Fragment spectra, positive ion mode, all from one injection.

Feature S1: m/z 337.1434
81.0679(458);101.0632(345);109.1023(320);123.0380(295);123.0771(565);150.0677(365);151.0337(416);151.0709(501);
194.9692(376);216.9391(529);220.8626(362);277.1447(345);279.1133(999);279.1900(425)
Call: No confident match or formula. It comes off at 27.1 min.

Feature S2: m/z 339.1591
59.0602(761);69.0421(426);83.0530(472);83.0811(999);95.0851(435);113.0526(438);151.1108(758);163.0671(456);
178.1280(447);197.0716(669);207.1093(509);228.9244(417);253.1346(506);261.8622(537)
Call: By mass alone: 95.0851 C7H11+, 59.0602 C2H7N2+. It comes off at 27.3 min.

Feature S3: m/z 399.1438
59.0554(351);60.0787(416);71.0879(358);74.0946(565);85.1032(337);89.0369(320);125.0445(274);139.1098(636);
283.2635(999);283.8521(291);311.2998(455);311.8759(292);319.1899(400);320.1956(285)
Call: Unknown. It comes off at 27.4 min.

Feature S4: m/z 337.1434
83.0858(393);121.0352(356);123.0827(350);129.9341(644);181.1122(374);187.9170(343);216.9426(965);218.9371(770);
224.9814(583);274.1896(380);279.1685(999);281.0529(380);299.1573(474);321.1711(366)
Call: By mass alone: 83.0858 C6H11+. It comes off at 27.4 min.

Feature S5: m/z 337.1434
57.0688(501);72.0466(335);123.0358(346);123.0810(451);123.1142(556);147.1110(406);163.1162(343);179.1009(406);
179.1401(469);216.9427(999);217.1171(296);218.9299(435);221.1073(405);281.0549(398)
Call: By mass alone: 57.0688 C4H9+. It comes off at 27.6 min.

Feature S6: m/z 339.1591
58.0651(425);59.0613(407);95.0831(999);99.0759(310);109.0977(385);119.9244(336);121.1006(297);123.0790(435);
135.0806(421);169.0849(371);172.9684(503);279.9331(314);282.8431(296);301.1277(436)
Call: By mass alone: 135.0806 C9H11O+, 121.1006 C9H13+, 58.0651 C3H8N+. It comes off at 27.2 min.

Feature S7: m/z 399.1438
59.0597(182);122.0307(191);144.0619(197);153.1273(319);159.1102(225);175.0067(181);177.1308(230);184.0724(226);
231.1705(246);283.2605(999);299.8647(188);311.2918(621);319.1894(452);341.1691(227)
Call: By mass alone: 153.1273 C10H17O+, 59.0597 C2H7N2+. It comes off at 27.5 min.

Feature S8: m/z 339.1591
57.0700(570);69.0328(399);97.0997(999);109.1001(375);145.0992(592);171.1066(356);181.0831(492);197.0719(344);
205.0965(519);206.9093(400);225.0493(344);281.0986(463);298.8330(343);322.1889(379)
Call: By mass alone: 109.1001 C8H13+, 57.0700 C4H9+. It comes off at 27.4 min.

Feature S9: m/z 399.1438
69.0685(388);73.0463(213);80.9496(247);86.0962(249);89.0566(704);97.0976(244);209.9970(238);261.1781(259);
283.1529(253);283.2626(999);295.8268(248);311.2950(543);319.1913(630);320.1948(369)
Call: By mass alone: 86.0962 C5H12N+. Often a marker: 86.0962 (leucine or isoleucine immonium); isomers are possible. It comes off at 27.5 min.

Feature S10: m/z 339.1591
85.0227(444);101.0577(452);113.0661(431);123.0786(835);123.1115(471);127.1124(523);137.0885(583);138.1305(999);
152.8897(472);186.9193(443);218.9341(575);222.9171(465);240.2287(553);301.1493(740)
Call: By mass alone: 127.1124 C8H15O+. It comes off at 27.7 min.

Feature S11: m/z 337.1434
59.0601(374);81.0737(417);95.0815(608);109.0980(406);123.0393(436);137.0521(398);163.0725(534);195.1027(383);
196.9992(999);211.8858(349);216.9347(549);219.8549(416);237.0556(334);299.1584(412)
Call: By mass alone: 59.0601 C2H7N2+. It comes off at 27.3 min.

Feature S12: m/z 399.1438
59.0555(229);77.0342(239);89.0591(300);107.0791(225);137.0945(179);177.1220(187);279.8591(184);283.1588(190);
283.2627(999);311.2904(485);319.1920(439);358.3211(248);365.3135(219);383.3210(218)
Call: By mass alone: 89.0591 C4H9O2+. Often a marker: 89.0591 (polyethylene glycol unit); isomers are possible. It comes off at 27.2 min.

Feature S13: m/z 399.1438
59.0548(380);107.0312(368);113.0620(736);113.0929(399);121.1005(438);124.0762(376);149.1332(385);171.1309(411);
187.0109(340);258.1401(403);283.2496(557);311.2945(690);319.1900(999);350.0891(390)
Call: By mass alone: 124.0762 C7H10NO+, 121.1005 C9H13+. It comes off at 27.7 min.

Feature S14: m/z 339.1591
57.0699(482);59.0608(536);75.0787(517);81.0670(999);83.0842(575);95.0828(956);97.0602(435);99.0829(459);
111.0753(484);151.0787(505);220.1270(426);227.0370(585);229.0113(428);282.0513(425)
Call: By mass alone: 59.0608 C2H7N2+, 57.0699 C4H9+. It comes off at 27.5 min.

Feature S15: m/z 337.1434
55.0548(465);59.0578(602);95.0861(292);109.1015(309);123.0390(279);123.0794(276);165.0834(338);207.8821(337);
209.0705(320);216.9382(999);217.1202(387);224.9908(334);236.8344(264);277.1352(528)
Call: By mass alone: 109.1015 C8H13+, 95.0861 C7H11+, 55.0548 C4H7+. It comes off at 27.5 min.

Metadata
Sample origin: Homo sapiens
Instrument: 6520 Quadrupole Time-of-Flight LC/MS
Preparation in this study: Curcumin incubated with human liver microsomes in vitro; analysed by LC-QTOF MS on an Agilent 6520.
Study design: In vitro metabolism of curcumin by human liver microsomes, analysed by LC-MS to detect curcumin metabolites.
Material: human liver microsomes
Setting: in vitro incubation
Treatment: curcumin
Dataset: curcumin metabolite by human liver microsomes in vitro
MassIVE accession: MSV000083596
